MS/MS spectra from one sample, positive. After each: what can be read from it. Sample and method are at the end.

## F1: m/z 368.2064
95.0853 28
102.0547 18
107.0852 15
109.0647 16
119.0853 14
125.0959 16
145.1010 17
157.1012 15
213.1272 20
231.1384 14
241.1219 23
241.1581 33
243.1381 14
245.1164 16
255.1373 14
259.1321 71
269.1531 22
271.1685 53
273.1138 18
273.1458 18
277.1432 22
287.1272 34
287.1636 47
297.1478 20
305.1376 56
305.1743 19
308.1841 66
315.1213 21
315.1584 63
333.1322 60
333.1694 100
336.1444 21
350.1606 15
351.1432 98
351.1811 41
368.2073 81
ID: Small ions: 157.1012 C12H13+, 125.0959 C8H13O+, 119.0853 C9H11+, 109.0647 C7H9O+, 107.0852 C8H11+, 102.0547 C4H8NO2+, 95.0853 C7H11+. RT = 5.8 min

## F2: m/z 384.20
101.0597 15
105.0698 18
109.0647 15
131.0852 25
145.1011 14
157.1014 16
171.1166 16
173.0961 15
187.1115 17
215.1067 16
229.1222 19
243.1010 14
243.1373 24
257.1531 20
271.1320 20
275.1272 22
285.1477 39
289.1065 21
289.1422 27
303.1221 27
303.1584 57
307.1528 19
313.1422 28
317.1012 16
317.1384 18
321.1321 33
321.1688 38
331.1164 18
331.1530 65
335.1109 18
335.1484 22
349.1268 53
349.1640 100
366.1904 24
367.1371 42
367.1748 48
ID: Small ions: 171.1166 C13H15+, 157.1014 C12H13+, 131.0852 C10H11+, 109.0647 C7H9O+, 105.0698 C8H9+, 101.0597 C5H9O2+. RT = 5.8 min

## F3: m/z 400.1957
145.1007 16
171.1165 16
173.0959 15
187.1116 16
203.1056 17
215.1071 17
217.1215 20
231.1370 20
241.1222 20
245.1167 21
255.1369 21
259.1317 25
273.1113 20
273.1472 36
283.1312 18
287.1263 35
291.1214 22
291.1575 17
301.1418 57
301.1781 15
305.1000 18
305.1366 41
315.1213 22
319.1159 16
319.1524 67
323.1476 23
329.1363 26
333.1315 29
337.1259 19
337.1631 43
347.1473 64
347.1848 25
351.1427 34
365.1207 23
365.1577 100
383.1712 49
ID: Small ions: 171.1165 C13H15+. RT = 5.8 min

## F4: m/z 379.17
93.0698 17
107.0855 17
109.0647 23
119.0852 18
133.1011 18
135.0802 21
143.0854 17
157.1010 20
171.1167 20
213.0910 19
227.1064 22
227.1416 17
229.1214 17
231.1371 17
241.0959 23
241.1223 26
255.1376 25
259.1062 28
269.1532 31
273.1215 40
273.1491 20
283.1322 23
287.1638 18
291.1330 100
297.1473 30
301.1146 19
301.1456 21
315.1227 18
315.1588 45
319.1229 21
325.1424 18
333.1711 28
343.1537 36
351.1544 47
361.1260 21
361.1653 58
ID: Likely calcium adduct ion: CaC15H33NO5S+. RT = 5.9 min

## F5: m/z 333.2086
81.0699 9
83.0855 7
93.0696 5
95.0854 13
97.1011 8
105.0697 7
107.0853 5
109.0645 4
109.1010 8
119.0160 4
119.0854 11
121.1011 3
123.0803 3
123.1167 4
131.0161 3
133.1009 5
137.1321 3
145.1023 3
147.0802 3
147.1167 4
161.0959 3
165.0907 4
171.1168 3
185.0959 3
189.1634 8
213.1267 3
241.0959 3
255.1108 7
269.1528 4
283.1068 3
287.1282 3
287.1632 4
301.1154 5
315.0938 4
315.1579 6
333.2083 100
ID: Small ions: 171.1168 C13H15+, 147.1167 C11H15+, 137.1321 C10H17+, 133.1009 C10H13+, 123.1167 C9H15+, 123.0803 C8H11O+, 121.1011 C9H13+, 119.0854 C9H11+, 109.1010 C8H13+, 109.0645 C7H9O+, 107.0853 C8H11+, 105.0697 C8H9+, 97.1011 C7H13+, 95.0854 C7H11+, 93.0696 C7H9+, 83.0855 C6H11+, 81.0699 C6H9+. RT = 5.9 min

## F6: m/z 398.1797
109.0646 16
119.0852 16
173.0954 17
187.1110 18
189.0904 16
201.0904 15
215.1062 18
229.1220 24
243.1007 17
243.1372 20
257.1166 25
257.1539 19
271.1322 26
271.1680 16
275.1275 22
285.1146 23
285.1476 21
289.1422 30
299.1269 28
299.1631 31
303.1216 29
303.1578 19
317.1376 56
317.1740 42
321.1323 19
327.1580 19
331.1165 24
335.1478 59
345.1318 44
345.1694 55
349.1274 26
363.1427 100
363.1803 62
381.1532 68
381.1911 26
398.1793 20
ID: Small ions: 119.0852 C9H11+, 109.0646 C7H9O+. RT = 5.9 min

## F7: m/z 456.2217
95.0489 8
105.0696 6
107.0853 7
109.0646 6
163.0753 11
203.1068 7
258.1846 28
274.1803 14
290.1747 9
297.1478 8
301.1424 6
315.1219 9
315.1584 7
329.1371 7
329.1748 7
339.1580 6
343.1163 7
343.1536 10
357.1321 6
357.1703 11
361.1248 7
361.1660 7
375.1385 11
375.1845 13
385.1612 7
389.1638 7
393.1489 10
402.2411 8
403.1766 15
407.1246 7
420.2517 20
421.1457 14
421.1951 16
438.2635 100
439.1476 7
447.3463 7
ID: Small ions: 109.0646 C7H9O+, 107.0853 C8H11+, 105.0696 C8H9+, 95.0489 C6H7O+. RT = 5.9 min

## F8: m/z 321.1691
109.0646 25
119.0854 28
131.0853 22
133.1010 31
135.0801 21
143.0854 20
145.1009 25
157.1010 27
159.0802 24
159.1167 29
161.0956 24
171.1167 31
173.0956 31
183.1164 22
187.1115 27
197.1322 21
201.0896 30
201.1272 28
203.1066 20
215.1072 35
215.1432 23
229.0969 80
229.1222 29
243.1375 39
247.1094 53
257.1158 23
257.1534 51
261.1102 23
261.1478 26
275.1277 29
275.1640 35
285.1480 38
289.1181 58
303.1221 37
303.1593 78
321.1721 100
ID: Small ions: 171.1167 C13H15+, 159.1167 C12H15+, 157.1010 C12H13+, 143.0854 C11H11+, 135.0801 C9H11O+, 133.1010 C10H13+, 131.0853 C10H11+, 119.0854 C9H11+, 109.0646 C7H9O+. RT = 5.9 min

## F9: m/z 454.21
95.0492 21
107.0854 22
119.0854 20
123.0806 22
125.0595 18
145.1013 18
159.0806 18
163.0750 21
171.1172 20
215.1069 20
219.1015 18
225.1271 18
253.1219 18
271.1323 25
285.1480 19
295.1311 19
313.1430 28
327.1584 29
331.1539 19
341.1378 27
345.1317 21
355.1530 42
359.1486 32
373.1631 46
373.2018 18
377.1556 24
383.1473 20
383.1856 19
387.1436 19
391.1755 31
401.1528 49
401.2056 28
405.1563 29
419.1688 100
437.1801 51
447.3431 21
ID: Small ions: 171.1172 C13H15+, 125.0595 C7H9O2+, 123.0806 C8H11O+, 119.0854 C9H11+, 107.0854 C8H11+, 95.0492 C6H7O+. RT = 5.9 min

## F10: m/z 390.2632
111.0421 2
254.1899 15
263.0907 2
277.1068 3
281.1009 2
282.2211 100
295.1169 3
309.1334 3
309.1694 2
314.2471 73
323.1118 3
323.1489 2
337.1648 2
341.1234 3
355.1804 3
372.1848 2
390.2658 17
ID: Unassigned. RT = 6.0 min

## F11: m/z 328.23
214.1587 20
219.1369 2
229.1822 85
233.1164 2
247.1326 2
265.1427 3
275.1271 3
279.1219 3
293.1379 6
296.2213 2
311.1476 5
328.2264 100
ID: No confident match or formula. RT = 6.0 min

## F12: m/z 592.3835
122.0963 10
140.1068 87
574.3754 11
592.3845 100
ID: Small ions: 140.1068 C8H14NO+, 122.0963 C8H12N+. RT = 6.0 min

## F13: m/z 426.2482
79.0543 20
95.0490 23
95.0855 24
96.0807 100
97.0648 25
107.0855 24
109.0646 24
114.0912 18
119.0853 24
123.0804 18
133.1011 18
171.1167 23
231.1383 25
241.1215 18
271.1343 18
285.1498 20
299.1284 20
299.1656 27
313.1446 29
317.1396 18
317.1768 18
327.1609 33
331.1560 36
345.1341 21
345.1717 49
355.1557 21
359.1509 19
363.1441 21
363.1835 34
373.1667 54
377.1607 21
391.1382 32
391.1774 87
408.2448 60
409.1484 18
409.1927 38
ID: Small ions: 171.1167 C13H15+, 133.1011 C10H13+, 123.0804 C8H11O+, 119.0853 C9H11+, 114.0912 C6H12NO+, 109.0646 C7H9O+, 107.0855 C8H11+, 97.0648 C6H9O+, 96.0807 C6H10N+, 95.0855 C7H11+, 95.0490 C6H7O+, 79.0543 C6H7+. RT = 6.1 min

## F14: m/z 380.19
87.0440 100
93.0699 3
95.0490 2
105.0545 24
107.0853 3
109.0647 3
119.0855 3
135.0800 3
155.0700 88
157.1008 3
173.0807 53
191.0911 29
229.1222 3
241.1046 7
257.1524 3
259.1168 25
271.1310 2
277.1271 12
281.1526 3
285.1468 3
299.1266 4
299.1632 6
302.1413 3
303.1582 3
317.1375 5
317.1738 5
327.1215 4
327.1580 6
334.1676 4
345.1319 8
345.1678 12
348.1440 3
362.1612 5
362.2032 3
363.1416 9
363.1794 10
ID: Small ions: 173.0807 C8H13O4+, 155.0700 C8H11O3+, 105.0545 C4H9O3+, 87.0440 C4H7O2+. RT = 6.1 min

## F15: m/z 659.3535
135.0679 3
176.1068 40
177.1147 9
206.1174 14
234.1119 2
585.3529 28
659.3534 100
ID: Unknown. RT = 6.1 min

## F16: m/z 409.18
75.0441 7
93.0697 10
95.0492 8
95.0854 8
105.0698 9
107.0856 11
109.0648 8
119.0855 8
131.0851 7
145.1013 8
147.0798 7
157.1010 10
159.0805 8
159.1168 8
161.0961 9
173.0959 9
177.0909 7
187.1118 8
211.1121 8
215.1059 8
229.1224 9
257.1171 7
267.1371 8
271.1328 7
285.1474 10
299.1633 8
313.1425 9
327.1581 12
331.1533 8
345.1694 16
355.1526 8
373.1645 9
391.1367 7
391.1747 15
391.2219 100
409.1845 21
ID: Small ions: 159.1168 C12H15+, 157.1010 C12H13+, 147.0798 C10H11O+, 131.0851 C10H11+, 119.0855 C9H11+, 109.0648 C7H9O+, 107.0856 C8H11+, 105.0698 C8H9+, 95.0854 C7H11+, 95.0492 C6H7O+, 93.0697 C7H9+, 75.0441 C3H7O2+. RT = 6.1 min
